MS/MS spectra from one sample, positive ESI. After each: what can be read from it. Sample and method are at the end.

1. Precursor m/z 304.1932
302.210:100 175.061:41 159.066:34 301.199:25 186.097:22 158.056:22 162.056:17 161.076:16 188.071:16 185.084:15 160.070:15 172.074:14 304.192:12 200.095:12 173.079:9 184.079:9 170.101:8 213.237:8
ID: The ion is C18H26NO3+. A better scan would help confirm this. Some main peaks are unassigned, so the spectrum may be mixed. Retention 284 s.

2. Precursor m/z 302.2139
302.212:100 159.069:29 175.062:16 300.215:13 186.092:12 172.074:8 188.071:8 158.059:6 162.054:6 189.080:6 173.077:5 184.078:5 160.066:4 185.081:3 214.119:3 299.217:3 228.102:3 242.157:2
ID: Ion formula probably C19H28NO2+. Retention 292 s.
Assigned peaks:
  158.059: C10H8NO+
  162.054: C9H8NO2+
  172.074: C11H10NO+
  186.092: C12H12NO+
  188.071: C11H10NO2+
  302.212: C19H28NO2+ (precursor)

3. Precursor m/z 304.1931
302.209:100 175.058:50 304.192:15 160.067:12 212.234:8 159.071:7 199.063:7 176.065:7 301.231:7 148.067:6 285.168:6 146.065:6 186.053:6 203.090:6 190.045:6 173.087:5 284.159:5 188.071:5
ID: Ion formula probably C18H26NO3+. A better scan would help confirm this. Some main peaks are unassigned, so the spectrum may be mixed. Retention 301 s.

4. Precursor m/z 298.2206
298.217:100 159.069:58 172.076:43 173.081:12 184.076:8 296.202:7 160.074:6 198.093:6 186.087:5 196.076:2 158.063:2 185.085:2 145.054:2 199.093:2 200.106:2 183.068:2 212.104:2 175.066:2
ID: [M+H]+ of C20H27NO; a weak lead is CCCCCCCCC=CCc1cc(=O)c2ccccc2[nH]1 or something close to it. Retention 288 s.
Structure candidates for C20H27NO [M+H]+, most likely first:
  CCCCCCCCC=CCc1cc(=O)c2ccccc2[nH]1, p=52%
  2-[(E)-dec-1-enyl]-1-methylquinolin-4-one, CCCCCCCCC=Cc1cc(=O)c2ccccc2n1C, p=6%
  2-octyl-1-prop-1-enylquinolin-4-one, CC=Cn1c(CCCCCCCC)cc(=O)c2ccccc21, p=4%
  none of these, p=38%
Assigned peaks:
  172.076: C11H10NO+
  184.076: C12H10NO+
  198.093: C13H12NO+
  298.217: C20H28NO+ (precursor)

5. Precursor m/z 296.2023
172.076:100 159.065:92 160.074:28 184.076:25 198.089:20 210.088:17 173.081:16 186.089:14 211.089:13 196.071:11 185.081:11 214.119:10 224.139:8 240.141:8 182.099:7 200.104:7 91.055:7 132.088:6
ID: Ion formula probably C20H26NO+. A better scan would help confirm this. Some main peaks are unassigned, so the spectrum may be mixed. Retention 276 s.

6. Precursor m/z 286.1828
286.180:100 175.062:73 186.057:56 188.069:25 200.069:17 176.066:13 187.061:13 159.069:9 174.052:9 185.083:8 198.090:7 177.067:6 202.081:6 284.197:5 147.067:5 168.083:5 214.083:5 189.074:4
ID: Reads as calcium adduct ion (CaC15H29NNa+). Retention 307 s.

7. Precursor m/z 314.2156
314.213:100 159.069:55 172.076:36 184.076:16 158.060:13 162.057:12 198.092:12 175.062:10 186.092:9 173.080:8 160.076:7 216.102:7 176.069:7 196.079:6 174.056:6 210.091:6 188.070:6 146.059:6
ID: C20H28NO2+; most likely C20H27NO2 as [M+H]+. No structure assigned. Retention 288 s.
Assigned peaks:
  146.059: C9H8NO+
  158.060: C10H8NO+
  160.076: C10H10NO+
  162.057: C9H8NO2+
  172.076: C11H10NO+
  174.056: C10H8NO2+
  176.069: C10H10NO2+
  184.076: C12H10NO+
  186.092: C12H12NO+
  188.070: C11H10NO2+
  198.092: C13H12NO+
  216.102: C13H14NO2+ (loss of C7H14)
  314.213: C20H28NO2+ (precursor)

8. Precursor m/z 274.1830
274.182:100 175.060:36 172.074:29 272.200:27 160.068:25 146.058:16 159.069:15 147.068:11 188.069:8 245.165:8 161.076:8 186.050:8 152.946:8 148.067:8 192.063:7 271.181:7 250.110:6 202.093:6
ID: Ion formula probably C17H24NO2+. A better scan would help confirm this. Retention 303 s.

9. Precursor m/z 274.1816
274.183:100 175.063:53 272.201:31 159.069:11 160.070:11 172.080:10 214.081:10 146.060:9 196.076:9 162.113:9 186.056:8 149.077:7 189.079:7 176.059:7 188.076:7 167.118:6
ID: Ion formula probably C17H24NO2+. A better scan would help confirm this. Retention 295 s.

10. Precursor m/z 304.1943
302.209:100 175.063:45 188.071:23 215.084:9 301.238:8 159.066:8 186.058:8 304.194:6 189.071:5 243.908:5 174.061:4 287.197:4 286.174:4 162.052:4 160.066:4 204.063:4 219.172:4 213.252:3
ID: Ion formula probably C18H26NO3+. A better scan would help confirm this. Some main peaks are unassigned, so the spectrum may be mixed. Retention 299 s.

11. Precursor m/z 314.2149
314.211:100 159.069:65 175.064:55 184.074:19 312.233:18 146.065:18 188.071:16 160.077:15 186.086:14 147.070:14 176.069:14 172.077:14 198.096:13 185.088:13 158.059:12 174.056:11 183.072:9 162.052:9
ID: C20H28NO2+; most likely C20H27NO2 as [M+H]+. No structure assigned. Retention 309 s.
Assigned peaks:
  158.059: C10H8NO+
  160.077: C10H10NO+
  172.077: C11H10NO+
  174.056: C10H8NO2+
  184.074: C12H10NO+
  188.071: C11H10NO2+
  314.211: C20H28NO2+ (precursor)

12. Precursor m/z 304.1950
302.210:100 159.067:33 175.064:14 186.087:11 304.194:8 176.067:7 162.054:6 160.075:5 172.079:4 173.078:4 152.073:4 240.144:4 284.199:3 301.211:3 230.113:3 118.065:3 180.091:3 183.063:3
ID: Ion formula probably C18H26NO3+. A better scan would help confirm this. Some main peaks are unassigned, so the spectrum may be mixed. Retention 286 s.

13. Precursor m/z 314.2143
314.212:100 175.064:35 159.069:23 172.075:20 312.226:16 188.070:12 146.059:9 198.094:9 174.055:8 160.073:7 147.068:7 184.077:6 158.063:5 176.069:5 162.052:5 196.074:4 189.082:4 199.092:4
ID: Ion formula probably C20H28NO2+. Retention 298 s.
Structure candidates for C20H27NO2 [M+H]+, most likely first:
  1-hydroxy-2-[(Z)-undec-4-enyl]quinolin-4-one, CCCCCCC=CCCCc1cc(=O)c2ccccc2n1O, p=7%
  1-methoxy-3-methyl-2-[(E)-non-2-enyl]quinolin-4-one, CCCCCCC=CCc1c(C)c(=O)c2ccccc2n1OC, p=5%
  none of these, p=88%
Assigned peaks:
  146.059: C9H8NO+
  172.075: C11H10NO+
  174.055: C10H8NO2+
  184.077: C12H10NO+
  188.070: C11H10NO2+
  198.094: C13H12NO+
  314.212: C20H28NO2+ (precursor)

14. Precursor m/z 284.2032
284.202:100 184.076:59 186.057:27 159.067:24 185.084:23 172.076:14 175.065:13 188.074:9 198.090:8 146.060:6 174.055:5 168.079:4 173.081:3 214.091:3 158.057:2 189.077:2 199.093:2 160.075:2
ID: Reads as calcium adduct ion (CaC13H30N3O+). Retention 290 s.

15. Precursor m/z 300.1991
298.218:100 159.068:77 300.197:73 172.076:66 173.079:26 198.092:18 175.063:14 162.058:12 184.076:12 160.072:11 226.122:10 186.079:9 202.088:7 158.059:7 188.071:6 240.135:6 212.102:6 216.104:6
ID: Reads as calcium adduct ion (CaC18H30N+). Retention 273 s.

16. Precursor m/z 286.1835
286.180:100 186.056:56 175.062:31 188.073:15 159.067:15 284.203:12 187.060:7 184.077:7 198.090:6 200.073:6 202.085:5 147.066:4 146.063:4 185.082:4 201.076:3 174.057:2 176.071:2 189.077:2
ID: Reads as calcium adduct ion (CaC15H29NNa+). Retention 294 s.

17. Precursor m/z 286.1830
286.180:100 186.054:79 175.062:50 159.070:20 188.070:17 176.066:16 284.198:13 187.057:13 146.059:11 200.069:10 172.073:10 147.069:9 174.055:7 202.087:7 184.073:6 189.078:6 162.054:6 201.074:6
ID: Reads as calcium adduct ion (CaC15H29NNa+). Retention 303 s.

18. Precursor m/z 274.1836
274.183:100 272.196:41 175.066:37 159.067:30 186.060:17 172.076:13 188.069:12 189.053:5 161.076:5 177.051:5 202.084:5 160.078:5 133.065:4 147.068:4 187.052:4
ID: Ion formula probably C17H24NO2+. A better scan would help confirm this. Retention 290 s.

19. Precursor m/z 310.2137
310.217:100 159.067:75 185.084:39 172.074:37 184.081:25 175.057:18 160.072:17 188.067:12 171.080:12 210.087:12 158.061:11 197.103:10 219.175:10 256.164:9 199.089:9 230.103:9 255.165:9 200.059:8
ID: C21H28NO+; most likely C21H27NO as [M+H]+. No structure assigned. Class: Quinolines and derivatives. Retention 299 s.
Assigned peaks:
  158.061: C10H8NO+
  171.080: C12H11O+
  172.074: C11H10NO+
  219.175: C15H23O+ (loss of C6H5N)
  310.217: C21H28NO+ (precursor)

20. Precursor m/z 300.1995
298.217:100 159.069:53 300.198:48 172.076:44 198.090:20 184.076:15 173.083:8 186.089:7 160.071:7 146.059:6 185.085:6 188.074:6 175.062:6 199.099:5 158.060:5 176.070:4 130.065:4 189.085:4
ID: C19H26NO2+; most likely C19H25NO2 as [M+H]+. No structure assigned. Class: Quinolines and derivatives. Retention 281 s.
Structure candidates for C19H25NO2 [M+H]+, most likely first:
  1-hydroxy-3-methyl-2-[(E)-non-2-enyl]quinolin-4-one, CCCCCCC=CCc1c(C)c(=O)c2ccccc2n1O, p=13%
  CCCCCCCCC=Cc1cc(=O)c2ccccc2n1O (in silico), p=10%
  none of these, p=77%
Assigned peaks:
  130.065: C9H8N+
  146.059: C9H8NO+
  158.060: C10H8NO+
  172.076: C11H10NO+
  176.070: C10H10NO2+
  184.076: C12H10NO+
  198.090: C13H12NO+
  300.198: C19H26NO2+ (precursor)

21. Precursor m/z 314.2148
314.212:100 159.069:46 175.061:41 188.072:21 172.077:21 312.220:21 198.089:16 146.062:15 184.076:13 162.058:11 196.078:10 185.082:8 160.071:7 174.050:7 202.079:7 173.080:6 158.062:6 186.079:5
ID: Ion formula probably C20H28NO2+. Retention 296 s.
Structure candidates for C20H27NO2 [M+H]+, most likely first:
  1-hydroxy-2-[(Z)-undec-4-enyl]quinolin-4-one, CCCCCCC=CCCCc1cc(=O)c2ccccc2n1O, p=7%
  1-methoxy-3-methyl-2-[(E)-non-2-enyl]quinolin-4-one, CCCCCCC=CCc1c(C)c(=O)c2ccccc2n1OC, p=5%
  none of these, p=88%
Assigned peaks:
  172.077: C11H10NO+
  184.076: C12H10NO+
  188.072: C11H10NO2+
  314.212: C20H28NO2+ (precursor)

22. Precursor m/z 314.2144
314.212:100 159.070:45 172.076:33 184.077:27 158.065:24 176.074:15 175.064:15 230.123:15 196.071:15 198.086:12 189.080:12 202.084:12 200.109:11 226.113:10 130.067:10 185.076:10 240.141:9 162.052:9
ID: C20H28NO2+; most likely C20H27NO2 as [M+H]+. No structure assigned. Retention 273 s.

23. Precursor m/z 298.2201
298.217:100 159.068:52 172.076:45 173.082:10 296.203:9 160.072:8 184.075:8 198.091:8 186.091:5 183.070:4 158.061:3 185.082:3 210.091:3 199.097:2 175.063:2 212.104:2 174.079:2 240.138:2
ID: [M+H]+ of C20H27NO; a weak lead is CCCCCCCCC=CCc1cc(=O)c2ccccc2[nH]1 or something close to it. Retention 286 s.
Structure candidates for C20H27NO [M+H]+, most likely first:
  CCCCCCCCC=CCc1cc(=O)c2ccccc2[nH]1, p=51%
  2-[(E)-dec-1-enyl]-1-methylquinolin-4-one, CCCCCCCCC=Cc1cc(=O)c2ccccc2n1C, p=6%
  2-octyl-1-prop-1-enylquinolin-4-one, CC=Cn1c(CCCCCCCC)cc(=O)c2ccccc21, p=4%
  none of these, p=39%
Assigned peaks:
  158.061: C10H8NO+
  172.076: C11H10NO+
  184.075: C12H10NO+
  186.091: C12H12NO+
  198.091: C13H12NO+
  298.217: C20H28NO+ (precursor)

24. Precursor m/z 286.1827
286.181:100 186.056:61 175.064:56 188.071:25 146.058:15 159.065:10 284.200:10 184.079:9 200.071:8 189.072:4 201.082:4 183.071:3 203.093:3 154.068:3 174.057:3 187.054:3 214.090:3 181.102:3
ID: Reads as calcium adduct ion (CaC15H29NNa+). Retention 305 s.

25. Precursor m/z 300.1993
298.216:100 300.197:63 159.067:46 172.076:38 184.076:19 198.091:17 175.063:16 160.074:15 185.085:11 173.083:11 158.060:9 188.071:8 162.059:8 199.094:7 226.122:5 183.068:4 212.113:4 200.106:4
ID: C19H26NO2+; most likely C19H25NO2 as [M+H]+. No structure assigned. Retention 279 s.
Structure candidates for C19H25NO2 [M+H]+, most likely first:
  1-hydroxy-3-methyl-2-[(E)-non-2-enyl]quinolin-4-one, CCCCCCC=CCc1c(C)c(=O)c2ccccc2n1O, p=13%
  CCCCCCCCC=Cc1cc(=O)c2ccccc2n1O (in silico), p=10%
  none of these, p=77%
Assigned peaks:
  158.060: C10H8NO+
  160.074: C10H10NO+
  172.076: C11H10NO+
  184.076: C12H10NO+
  188.071: C11H10NO2+
  198.091: C13H12NO+
  200.106: C13H14NO+
  226.122: C15H16NO+ (loss of C4H10O)
  300.197: C19H26NO2+ (precursor)

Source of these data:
Organism or sample type: Pseudomonas aeruginosa
Acquired on: microTOF LC
Strain: PA14
Genotype: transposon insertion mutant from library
Extract: ethyl acetate/methanol
Study: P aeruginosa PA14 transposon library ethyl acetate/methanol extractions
